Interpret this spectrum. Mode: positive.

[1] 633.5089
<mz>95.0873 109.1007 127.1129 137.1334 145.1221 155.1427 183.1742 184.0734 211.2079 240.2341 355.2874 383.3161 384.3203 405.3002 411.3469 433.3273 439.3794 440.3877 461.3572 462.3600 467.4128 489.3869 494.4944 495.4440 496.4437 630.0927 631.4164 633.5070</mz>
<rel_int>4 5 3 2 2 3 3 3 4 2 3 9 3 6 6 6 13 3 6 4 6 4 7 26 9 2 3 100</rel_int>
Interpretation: Ion C37H70NaO6+, likely [M+Na]+ of C37H70O6; structure open. Likely class: Glycerolipids. This scan alone may not settle the call. Observed at 595 s.
Fragment ions: m/z 633.5070 C37H70NaO6+ (precursor) | m/z 495.4440 C31H59O4+ | m/z 461.3572 C27H50NaO4+ | m/z 439.3794 C27H51O4+ | m/z 433.3273 C25H46NaO4+ | m/z 383.3161 C23H43O4+ | m/z 184.0734 C9H12O4+• | m/z 183.1742 C12H23O+ | m/z 155.1427 C10H19O+ | m/z 145.1221 C8H17O2+ | m/z 137.1334 C10H17+ | m/z 109.1007 C8H13+

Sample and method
Source given for the study: food metagenome
Instrument: maXis
Sample metadata: material: food; extract: ethanol-water; method: C18 reverse phase, positive ESI, maXis Impact HD
Dataset: GFOP - Food - Plate1-26;28
